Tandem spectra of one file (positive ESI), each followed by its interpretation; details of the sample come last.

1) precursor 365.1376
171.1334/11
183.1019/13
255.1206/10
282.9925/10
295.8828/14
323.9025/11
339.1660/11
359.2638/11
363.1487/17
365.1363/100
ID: Ion formula C20H22NaO5+; adduct and structure open. This ion alone may not settle the call. Elutes at 49 s.

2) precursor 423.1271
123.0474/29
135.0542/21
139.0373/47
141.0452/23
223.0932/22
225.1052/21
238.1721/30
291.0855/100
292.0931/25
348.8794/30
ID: Mass differences fit C5H8O4 to 291.0855. [M+H]+ of C20H22O10; a weak lead is Oc1ccc(C2Oc3cc(OC4OCC(O)C(O)C4O)cc(O)c3CC2O)cc1O or something close to it. Some main peaks are unassigned, so the spectrum may be mixed. Elutes at 160 s.

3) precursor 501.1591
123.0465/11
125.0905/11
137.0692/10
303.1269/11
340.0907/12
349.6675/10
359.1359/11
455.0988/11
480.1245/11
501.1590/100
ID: Tentative composition C20H30NaO13+. The call may need more than this one scan. Elutes at 165 s.

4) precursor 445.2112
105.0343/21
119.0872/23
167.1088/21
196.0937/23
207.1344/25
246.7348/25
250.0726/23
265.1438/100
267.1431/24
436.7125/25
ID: Tentative composition C21H33O10+. A better scan would help confirm this. Some main peaks are unassigned, so the spectrum may be mixed. Elutes at 179 s.

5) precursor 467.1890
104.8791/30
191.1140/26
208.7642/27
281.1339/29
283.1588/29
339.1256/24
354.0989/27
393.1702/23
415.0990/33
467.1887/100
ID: Tentative composition C21H32NaO10+. This ion alone may not settle the call. Some main peaks are unassigned, so the spectrum may be mixed. Elutes at 184 s.

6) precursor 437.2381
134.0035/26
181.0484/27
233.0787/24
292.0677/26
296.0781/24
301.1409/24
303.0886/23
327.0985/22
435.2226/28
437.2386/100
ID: Tentative composition C18H38NaO10+. This ion alone may not settle the call. Some main peaks are unassigned, so the spectrum may be mixed. Elutes at 186 s.

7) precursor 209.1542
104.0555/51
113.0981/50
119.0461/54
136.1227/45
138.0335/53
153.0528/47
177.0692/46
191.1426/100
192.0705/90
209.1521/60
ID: Mass differences fit H2O to 191.1426. Tentative composition C13H21O2+. Some main peaks are unassigned, so the spectrum may be mixed. Elutes at 208 s.

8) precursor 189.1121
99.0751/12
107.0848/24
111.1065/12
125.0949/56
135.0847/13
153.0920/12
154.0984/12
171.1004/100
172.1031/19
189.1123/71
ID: Mass differences fit H2O to 171.1004, 2 H2O to 153.0920, CH2O2 + H2O to 125.0949. Tentative composition C9H17O4+. A better scan would help confirm this. Elutes at 216 s.

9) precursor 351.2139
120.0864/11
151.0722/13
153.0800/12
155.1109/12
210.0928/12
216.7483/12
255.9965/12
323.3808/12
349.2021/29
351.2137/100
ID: Tentative composition C18H32NaO5+. The call may need more than this one scan. Some main peaks are unassigned, so the spectrum may be mixed. Elutes at 235 s.

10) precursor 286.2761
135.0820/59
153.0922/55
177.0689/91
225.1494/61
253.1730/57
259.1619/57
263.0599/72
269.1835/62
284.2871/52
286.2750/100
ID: Tentative composition C17H36NO2+. A better scan would help confirm this. Some main peaks are unassigned, so the spectrum may be mixed. Elutes at 329 s.

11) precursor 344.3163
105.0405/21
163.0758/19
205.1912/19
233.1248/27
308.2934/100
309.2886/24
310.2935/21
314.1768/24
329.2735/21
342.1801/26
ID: Mass differences fit 2 H2O to 308.2934. Tentative composition C20H42NO3+. Some main peaks are unassigned, so the spectrum may be mixed. Elutes at 343 s.

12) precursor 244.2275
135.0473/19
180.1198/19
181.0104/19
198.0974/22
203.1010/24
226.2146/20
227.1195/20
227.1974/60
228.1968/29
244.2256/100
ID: Fragment formulas: 228.1968 C13H26NO2+, 226.2146 C14H28NO+. Tentative composition C14H30NO2+. Elutes at 344 s.

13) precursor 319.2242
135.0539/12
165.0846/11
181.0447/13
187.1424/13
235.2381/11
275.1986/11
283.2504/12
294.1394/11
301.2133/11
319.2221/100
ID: Mass differences fit H2O to 301.2133. Tentative composition C18H32NaO3+. This ion alone may not settle the call. Elutes at 406 s.

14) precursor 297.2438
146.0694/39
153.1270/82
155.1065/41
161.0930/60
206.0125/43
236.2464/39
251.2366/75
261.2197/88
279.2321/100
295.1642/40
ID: Mass differences fit H2O to 279.2321, CH2O2 to 251.2366. Assigned ions: 279.2321 C18H31O2+, 261.2197 C18H29O+. Tentative composition C18H33O3+. Some main peaks are unassigned, so the spectrum may be mixed. Elutes at 409 s.

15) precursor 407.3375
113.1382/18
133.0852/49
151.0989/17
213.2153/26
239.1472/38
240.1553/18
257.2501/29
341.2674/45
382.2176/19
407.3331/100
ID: Fragments: 341.2674 C20H37O4+, 239.1472 C10H23O6+. [M+H]+ of C22H46O6; a weak lead is Laureth-5, CCCCCCCCCCCCOCCOCCOCCOCCOCCO or something close to it. Elutes at 424 s.

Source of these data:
Organism or sample type: Homo sapiens
MS platform: maXis
Study design: Skin swabs from many body sites of two healthy volunteers were analysed by LC-MS/MS to map the molecular composition of the skin surface in 3D. Beauty products used by the subjects and blanks are also included.
Sample metadata: extract: ethanol-water (1:1); material: skin swab; method: electrospray ionization (positive), C18 reverse phase, maXis Impact; clinical group: healthy
Dataset: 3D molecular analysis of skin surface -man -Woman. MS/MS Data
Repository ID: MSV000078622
